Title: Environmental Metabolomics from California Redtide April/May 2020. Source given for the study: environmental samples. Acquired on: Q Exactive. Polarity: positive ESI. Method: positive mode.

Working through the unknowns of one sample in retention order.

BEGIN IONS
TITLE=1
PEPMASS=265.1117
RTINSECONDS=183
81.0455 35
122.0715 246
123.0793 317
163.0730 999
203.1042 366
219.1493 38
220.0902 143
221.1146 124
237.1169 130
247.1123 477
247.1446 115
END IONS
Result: Composition C12H17N4OS+; not identified further. A better scan would help confirm this.

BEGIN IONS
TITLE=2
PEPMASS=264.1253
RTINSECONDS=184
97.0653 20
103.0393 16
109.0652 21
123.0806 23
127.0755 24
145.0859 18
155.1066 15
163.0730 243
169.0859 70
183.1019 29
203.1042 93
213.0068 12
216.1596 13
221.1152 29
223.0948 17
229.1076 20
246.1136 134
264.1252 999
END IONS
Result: Low-mass fragments fit 155.1066 C9H15O2+, 145.0859 C7H13O3+, 127.0755 C7H11O2+, 109.0652 C7H9O+, 103.0393 C4H7O3+, 97.0653 C6H9O+. Formula: undetermined. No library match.

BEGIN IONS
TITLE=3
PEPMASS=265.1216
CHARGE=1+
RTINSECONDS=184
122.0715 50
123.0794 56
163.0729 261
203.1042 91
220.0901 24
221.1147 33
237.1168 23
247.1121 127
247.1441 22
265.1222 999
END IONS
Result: Losses from the precursor: H2O to 247.1121. Low-mass fragments fit 122.0715 C6H8N3+. Formula: undetermined. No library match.

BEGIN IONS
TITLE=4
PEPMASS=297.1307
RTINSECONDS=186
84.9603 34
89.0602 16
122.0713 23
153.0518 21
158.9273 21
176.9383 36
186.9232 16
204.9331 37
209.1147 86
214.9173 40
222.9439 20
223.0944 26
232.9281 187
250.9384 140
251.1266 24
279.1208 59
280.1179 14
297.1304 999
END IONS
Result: Losses from the precursor: H2O to 279.1208, CH2O2 to 251.1266. Low-mass fragments fit 122.0713 C6H8N3+, 89.0602 C4H9O2+. Formula: undetermined. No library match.

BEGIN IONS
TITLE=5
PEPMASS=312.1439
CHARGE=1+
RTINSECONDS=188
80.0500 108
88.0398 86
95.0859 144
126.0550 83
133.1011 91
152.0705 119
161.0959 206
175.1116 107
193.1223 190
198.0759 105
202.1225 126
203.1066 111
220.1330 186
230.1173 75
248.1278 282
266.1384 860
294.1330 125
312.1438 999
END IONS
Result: Tentatively Domoic acid, CC(=CC=CC(C)C(=O)O)C1CNC(C(=O)O)C1CC(=O)O (C15H21NO6, [M+H]+). Class: Carboxylic acids and derivatives. Estimated probability 0.56.
Chance of each structure for C15H21NO6 [M+H]+: Domoic acid, CC(=CC=CC(C)C(=O)O)C1CNC(C(=O)O)C1CC(=O)O 56%; none of these 44%
Peak assignments: 312.1438: C15H22NO6+ precursor; 230.1173: C14H16NO2+; 220.1330: C13H18NO2+; 203.1066: C13H15O2+; 202.1225: C13H16NO+; 198.0759: C9H12NO4+; 193.1223: C12H17O2+; 175.1116: C12H15O+; 161.0959: C11H13O+; 152.0705: C8H10NO2+; 133.1011: C10H13+; 126.0550: C6H8NO2+; 95.0859: C7H11+; 88.0398: C3H6NO2+; 80.0500: C5H6N+

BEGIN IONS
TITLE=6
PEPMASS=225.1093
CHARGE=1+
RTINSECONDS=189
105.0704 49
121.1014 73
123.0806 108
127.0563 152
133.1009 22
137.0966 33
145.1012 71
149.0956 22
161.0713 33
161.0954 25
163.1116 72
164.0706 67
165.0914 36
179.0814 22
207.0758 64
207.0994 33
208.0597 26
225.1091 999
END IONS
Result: Best ion formula, uncertain: C10H18NaO4+. The call may need more than this one scan.

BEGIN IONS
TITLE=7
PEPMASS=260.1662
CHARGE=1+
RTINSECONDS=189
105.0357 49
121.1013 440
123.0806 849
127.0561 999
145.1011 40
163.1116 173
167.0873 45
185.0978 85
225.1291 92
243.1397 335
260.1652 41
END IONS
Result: Best ion formula, uncertain: C16H22NO2+. Estimated probability 0.65.
Peak assignments: 260.1652: C16H22NO2+ precursor; 163.1116: C11H15O+; 145.1011: C11H13+

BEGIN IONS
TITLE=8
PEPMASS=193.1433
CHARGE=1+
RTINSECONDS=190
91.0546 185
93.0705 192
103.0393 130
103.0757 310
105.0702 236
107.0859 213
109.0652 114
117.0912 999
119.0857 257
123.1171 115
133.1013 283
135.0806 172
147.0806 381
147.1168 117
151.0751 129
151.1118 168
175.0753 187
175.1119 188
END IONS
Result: Ion C9H21O4+, likely [M+H]+ of C9H20O4; structure open. Estimated probability 0.85.
Peak assignments: 117.0912: C6H13O2+; 109.0652: C7H9O+; 107.0859: C8H11+; 105.0702: C8H9+; 103.0757: C5H11O2+; 103.0393: C4H7O3+; 93.0705: C7H9+; 91.0546: C7H7+

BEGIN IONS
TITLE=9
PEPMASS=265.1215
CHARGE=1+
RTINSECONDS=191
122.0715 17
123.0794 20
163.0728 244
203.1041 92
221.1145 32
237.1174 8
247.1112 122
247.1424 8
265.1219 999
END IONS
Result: Losses from the precursor: H2O to 247.1112. Low-mass fragments fit 122.0715 C6H8N3+. Formula: undetermined. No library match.

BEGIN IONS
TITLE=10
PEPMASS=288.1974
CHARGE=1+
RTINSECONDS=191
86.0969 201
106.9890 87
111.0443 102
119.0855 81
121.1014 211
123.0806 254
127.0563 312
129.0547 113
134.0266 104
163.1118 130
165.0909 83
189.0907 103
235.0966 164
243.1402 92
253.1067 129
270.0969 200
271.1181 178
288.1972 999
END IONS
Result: Losses from the precursor: C2H7N to 243.1402. Low-mass fragments fit 163.1118 C11H15O+, 119.0855 C9H11+, 111.0443 C6H7O2+, 86.0969 C5H12N+. Possible markers: 86.0969 (leucine or isoleucine immonium). Formula: undetermined. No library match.

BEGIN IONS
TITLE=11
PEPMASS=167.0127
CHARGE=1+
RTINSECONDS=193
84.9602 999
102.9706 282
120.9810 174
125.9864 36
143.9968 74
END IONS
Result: Likely inorganic or metal-containing ion. Estimated probability 0.80.

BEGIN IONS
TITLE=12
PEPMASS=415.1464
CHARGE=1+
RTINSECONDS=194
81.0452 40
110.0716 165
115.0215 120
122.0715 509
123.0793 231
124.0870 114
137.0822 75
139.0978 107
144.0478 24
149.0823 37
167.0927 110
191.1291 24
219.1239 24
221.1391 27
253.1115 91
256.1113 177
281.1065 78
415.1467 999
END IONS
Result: Low-mass fragments fit 149.0823 C7H9N4+, 139.0978 C6H11N4+, 137.0822 C6H9N4+, 124.0870 C6H10N3+, 122.0715 C6H8N3+, 110.0716 C5H8N3+, 81.0452 C4H5N2+. Possible markers: 110.0716 (histidine immonium). Formula: undetermined. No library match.

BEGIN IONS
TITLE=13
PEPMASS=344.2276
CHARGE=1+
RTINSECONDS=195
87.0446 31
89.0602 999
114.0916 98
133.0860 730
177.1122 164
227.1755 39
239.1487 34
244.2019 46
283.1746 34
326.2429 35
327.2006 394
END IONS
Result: [M+NH4]+ of C14H30O8, probably heptaethylene glycol, OCCOCCOCCOCCOCCOCCOCCO. Estimated probability 0.86.
Chance of each structure for C14H30O8 [M+NH4]+: heptaethylene glycol, OCCOCCOCCOCCOCCOCCOCCO 86%; none of these 14%
Peak assignments: 177.1122: C8H17O4+; 133.0860: C6H13O3+; 89.0602: C4H9O2+

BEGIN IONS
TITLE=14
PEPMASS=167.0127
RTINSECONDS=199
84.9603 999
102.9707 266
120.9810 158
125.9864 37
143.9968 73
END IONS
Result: Likely inorganic or metal-containing ion. Estimated probability 0.80.

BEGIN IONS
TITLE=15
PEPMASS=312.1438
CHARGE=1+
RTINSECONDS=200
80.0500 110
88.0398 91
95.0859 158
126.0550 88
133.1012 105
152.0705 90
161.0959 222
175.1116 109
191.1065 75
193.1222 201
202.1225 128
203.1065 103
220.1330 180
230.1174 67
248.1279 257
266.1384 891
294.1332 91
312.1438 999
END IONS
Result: Tentatively Domoic acid, CC(=CC=CC(C)C(=O)O)C1CNC(C(=O)O)C1CC(=O)O (C15H21NO6, [M+H]+). Estimated probability 0.56.
Chance of each structure for C15H21NO6 [M+H]+: Domoic acid, CC(=CC=CC(C)C(=O)O)C1CNC(C(=O)O)C1CC(=O)O 56%; none of these 44%
Peak assignments: 312.1438: C15H22NO6+ precursor; 248.1279: C14H18NO3+; 230.1174: C14H16NO2+; 220.1330: C13H18NO2+; 203.1065: C13H15O2+; 202.1225: C13H16NO+; 193.1222: C12H17O2+; 191.1065: C12H15O2+; 175.1116: C12H15O+; 161.0959: C11H13O+; 152.0705: C8H10NO2+; 133.1012: C10H13+; 126.0550: C6H8NO2+; 95.0859: C7H11+; 88.0398: C3H6NO2+; 80.0500: C5H6N+

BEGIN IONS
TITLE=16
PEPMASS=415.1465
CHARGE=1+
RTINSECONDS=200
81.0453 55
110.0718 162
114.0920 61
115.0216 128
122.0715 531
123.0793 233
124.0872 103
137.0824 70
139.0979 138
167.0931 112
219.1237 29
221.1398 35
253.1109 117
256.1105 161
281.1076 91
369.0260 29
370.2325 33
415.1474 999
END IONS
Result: Low-mass fragments fit 167.0931 C7H11N4O+, 139.0979 C6H11N4+, 137.0824 C6H9N4+, 124.0872 C6H10N3+, 122.0715 C6H8N3+, 114.0920 C6H12NO+, 110.0718 C5H8N3+, 81.0453 C4H5N2+. Possible markers: 110.0718 (histidine immonium). Ranked ion formulas (unconfirmed): C17H27N4O4S2+ (91% of fragment height). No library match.

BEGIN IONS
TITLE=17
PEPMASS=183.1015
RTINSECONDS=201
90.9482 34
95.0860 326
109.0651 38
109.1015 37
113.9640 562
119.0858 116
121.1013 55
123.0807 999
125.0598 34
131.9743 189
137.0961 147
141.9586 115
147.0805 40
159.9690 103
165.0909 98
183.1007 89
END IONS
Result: Ion C10H15O3+, likely [M+H]+ of C10H14O3; structure open. Estimated probability 0.79.
Peak assignments: 183.1007: C10H15O3+ precursor; 165.0909: C10H13O2+; 147.0805: C10H11O+; 119.0858: C9H11+; 95.0860: C7H11+

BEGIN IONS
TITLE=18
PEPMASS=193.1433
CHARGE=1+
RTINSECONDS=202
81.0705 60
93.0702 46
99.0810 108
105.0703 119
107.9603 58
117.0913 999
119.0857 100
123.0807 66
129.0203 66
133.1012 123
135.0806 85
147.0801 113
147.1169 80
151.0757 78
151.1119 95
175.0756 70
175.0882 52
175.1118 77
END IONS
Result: Ion C9H21O4+, likely [M+H]+ of C9H20O4; structure open. Estimated probability 0.87.
Peak assignments: 117.0913: C6H13O2+; 105.0703: C8H9+; 99.0810: C6H11O+; 93.0702: C7H9+; 81.0705: C6H9+

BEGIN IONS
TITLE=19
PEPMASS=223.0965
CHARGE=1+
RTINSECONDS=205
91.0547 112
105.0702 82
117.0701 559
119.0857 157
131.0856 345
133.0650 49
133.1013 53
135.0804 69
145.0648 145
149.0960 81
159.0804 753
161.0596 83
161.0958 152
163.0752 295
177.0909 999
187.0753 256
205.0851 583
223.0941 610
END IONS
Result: Losses from the precursor: 2 H2O to 187.0753, CH2O2 to 177.0909, C2H4O2 to 163.0752, CH2O2 + H2O to 159.0804. Low-mass fragments fit 159.0804 C11H11O+, 145.0648 C10H9O+, 135.0804 C9H11O+, 133.1013 C10H13+, 131.0856 C10H11+, 119.0857 C9H11+, 117.0701 C9H9+, 105.0702 C8H9+, 91.0547 C7H7+. Formula: undetermined. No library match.

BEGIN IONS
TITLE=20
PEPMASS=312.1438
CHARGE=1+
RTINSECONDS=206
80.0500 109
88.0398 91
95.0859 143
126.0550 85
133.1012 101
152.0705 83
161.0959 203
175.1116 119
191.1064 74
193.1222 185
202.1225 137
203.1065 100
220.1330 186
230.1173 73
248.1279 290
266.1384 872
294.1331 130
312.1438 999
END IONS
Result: Tentatively Domoic acid, CC(=CC=CC(C)C(=O)O)C1CNC(C(=O)O)C1CC(=O)O (C15H21NO6, [M+H]+). Class: Carboxylic acids and derivatives. Estimated probability 0.56.
Chance of each structure for C15H21NO6 [M+H]+: Domoic acid, CC(=CC=CC(C)C(=O)O)C1CNC(C(=O)O)C1CC(=O)O 56%; none of these 44%
Peak assignments: 312.1438: C15H22NO6+ precursor; 248.1279: C14H18NO3+; 230.1173: C14H16NO2+; 220.1330: C13H18NO2+; 203.1065: C13H15O2+; 202.1225: C13H16NO+; 193.1222: C12H17O2+; 191.1064: C12H15O2+; 175.1116: C12H15O+; 161.0959: C11H13O+; 152.0705: C8H10NO2+; 133.1012: C10H13+; 126.0550: C6H8NO2+; 95.0859: C7H11+; 88.0398: C3H6NO2+; 80.0500: C5H6N+

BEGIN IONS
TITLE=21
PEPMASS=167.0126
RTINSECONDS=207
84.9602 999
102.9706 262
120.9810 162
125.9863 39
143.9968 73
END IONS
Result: Likely inorganic or metal-containing ion. Estimated probability 0.80.

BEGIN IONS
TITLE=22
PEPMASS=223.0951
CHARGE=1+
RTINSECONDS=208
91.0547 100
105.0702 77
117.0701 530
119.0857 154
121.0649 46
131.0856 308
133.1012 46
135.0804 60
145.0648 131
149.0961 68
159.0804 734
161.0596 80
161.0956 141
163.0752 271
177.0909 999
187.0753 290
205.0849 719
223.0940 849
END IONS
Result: Losses from the precursor: H2O to 205.0849, 2 H2O to 187.0753, CH2O2 to 177.0909, CH2O2 + H2O to 159.0804. Low-mass fragments fit 149.0961 C10H13O+, 145.0648 C10H9O+, 135.0804 C9H11O+, 131.0856 C10H11+, 119.0857 C9H11+, 117.0701 C9H9+, 105.0702 C8H9+, 91.0547 C7H7+. Formula: undetermined. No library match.

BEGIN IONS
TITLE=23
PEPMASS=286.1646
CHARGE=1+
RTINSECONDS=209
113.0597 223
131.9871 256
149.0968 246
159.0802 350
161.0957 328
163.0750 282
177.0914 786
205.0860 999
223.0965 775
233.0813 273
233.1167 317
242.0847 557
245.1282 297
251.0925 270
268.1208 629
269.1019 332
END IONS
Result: Low-mass fragments fit 149.0968 C10H13O+, 113.0597 C6H9O2+. Ranked ion formulas (unconfirmed): C14H24NO5+ (37% of fragment height). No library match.

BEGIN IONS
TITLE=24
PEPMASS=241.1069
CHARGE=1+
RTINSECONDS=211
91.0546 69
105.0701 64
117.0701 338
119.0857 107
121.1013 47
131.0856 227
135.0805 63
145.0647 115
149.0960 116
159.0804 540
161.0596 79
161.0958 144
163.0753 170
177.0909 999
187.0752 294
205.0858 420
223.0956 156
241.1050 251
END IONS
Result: Ion C12H17O5+, likely [M+H]+ of C12H16O5; structure open. Estimated probability 0.77.
Peak assignments: 241.1050: C12H17O5+ precursor; 205.0858: C12H13O3+; 187.0752: C12H11O2+; 177.0909: C11H13O2+; 163.0753: C10H11O2+; 161.0958: C11H13O+; 161.0596: C10H9O2+; 159.0804: C11H11O+; 149.0960: C10H13O+; 145.0647: C10H9O+; 135.0805: C9H11O+; 131.0856: C10H11+; 119.0857: C9H11+; 117.0701: C9H9+; 105.0701: C8H9+; 91.0546: C7H7+

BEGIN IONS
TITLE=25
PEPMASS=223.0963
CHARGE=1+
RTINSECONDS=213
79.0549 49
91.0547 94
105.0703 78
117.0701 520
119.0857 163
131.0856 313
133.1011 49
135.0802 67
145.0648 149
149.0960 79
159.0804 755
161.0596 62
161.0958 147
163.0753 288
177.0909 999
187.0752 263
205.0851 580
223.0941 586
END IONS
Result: Losses from the precursor: 2 H2O to 187.0752, CH2O2 to 177.0909, C2H4O2 to 163.0753, CH2O2 + H2O to 159.0804. Low-mass fragments fit 159.0804 C11H11O+, 149.0960 C10H13O+, 145.0648 C10H9O+, 131.0856 C10H11+, 119.0857 C9H11+, 117.0701 C9H9+, 105.0703 C8H9+, 91.0547 C7H7+. Formula: undetermined. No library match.
